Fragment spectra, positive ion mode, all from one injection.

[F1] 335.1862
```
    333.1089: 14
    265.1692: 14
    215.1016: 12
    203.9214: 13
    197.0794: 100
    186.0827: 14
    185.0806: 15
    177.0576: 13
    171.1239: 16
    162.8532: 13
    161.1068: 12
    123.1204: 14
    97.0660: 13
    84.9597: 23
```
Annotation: Best ion formula, uncertain: C19H27O5+. A better scan would help confirm this. Much of the strong signal is not assigned to this ion. Elutes at 4.8 min.

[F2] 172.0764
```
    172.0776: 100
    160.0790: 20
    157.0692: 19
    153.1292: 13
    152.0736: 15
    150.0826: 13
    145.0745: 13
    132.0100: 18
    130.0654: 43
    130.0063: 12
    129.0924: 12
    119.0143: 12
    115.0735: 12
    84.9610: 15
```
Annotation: Neutral losses: C2H2O to 130.0654. Best ion formula, uncertain: C11H10NO+. This ion alone may not settle the call. Much of the strong signal is not assigned to this ion. Elutes at 4.3 min.

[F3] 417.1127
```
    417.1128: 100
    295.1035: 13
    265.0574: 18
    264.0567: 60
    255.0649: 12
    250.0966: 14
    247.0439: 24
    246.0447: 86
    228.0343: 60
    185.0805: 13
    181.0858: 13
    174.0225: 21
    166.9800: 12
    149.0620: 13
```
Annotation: Unassigned. Elutes at 4.3 min.

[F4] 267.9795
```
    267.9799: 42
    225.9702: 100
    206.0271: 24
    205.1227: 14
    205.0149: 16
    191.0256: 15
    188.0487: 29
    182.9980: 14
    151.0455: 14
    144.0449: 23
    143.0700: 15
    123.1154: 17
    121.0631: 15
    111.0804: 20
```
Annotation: Neutral losses: C2H2O to 225.9702. Elutes at 3.1 min.

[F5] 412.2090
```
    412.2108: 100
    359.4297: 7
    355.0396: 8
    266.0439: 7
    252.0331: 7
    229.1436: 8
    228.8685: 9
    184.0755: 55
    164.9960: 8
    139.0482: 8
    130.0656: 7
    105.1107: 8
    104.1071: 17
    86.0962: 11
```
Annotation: Best ion formula, uncertain: C17H35NO8P+. A better scan would help confirm this. Elutes at 3.1 min.

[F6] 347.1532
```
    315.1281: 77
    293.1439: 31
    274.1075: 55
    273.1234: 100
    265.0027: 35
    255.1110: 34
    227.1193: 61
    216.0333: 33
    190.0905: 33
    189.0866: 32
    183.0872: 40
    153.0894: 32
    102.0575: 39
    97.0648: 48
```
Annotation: Neutral losses: CH4O to 315.1281. Elutes at 3.3 min.

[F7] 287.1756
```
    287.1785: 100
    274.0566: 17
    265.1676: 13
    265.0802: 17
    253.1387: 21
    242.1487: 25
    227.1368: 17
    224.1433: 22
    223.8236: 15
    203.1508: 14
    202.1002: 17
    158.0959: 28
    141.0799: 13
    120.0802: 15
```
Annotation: Best ion formula, uncertain: C17H23N2O2+. Much of the strong signal is not assigned to this ion. Elutes at 4.7 min.

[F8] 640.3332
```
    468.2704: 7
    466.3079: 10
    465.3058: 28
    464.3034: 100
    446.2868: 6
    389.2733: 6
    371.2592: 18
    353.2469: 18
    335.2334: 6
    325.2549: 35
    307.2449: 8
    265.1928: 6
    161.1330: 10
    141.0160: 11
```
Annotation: Neutral losses: C6H8O6 to 464.3034. Best ion formula, uncertain: C32H50NO12+. Elutes at 4.5 min.

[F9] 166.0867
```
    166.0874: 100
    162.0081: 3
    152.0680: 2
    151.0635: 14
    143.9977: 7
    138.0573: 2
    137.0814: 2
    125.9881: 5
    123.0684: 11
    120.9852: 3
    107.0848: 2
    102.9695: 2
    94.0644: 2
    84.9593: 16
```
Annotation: C9H12NO2+; most likely C9H11NO2 as [M+H]+. No structure assigned. Elutes at 4.7 min.

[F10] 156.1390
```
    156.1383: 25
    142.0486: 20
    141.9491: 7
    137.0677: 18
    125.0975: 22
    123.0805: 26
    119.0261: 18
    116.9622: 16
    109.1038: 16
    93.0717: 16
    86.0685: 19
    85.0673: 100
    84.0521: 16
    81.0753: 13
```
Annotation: Neutral losses: CH5N to 125.0975. Best ion formula, uncertain: C9H18NO+. A better scan would help confirm this. Much of the strong signal is not assigned to this ion. Elutes at 3.9 min.

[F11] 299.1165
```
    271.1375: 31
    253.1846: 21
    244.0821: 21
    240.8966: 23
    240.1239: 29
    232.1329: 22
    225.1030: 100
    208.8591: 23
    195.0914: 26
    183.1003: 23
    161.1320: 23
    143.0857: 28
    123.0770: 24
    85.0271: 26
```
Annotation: By mass alone: 143.0857 C11H11+. Elutes at 4.4 min.

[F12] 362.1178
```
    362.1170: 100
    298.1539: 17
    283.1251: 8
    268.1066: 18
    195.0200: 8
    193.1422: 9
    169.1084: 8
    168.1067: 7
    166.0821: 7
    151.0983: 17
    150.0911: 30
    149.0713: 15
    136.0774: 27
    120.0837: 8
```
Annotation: Tentatively Omeprazole sulfone, COc1ccc2nc(S(=O)(=O)Cc3ncc(C)c(OC)c3C)[nH]c2c1 (C17H19N3O4S, [M+H]+). Elutes at 4.2 min.

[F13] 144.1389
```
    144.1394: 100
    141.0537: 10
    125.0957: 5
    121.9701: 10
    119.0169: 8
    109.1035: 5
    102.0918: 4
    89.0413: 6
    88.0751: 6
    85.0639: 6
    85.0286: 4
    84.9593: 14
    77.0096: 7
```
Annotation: Neutral losses: C3H6 to 102.0918. Best ion formula, uncertain: C8H18NO+. Elutes at 4.7 min.

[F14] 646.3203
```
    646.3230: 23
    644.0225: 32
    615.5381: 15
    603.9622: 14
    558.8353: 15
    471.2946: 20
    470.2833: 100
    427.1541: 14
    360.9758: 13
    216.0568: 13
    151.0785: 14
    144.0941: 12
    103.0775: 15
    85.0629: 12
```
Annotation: Best ion formula, uncertain: C32H49NNaO11+. Elutes at 4.6 min.

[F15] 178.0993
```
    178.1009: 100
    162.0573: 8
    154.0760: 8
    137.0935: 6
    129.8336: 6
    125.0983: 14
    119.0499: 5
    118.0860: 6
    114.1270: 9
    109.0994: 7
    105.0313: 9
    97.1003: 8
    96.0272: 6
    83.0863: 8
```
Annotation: Best ion formula, uncertain: C8H17ClNO+. The call may need more than this one scan. Elutes at 4.5 min.

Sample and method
Species: Homo sapiens
Acquired on: maXis 4G
Preparation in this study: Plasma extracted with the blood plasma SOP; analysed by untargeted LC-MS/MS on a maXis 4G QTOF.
Clinical group: healthy
Material: blood plasma
Data set: Nobel twin study blood plasma
Repository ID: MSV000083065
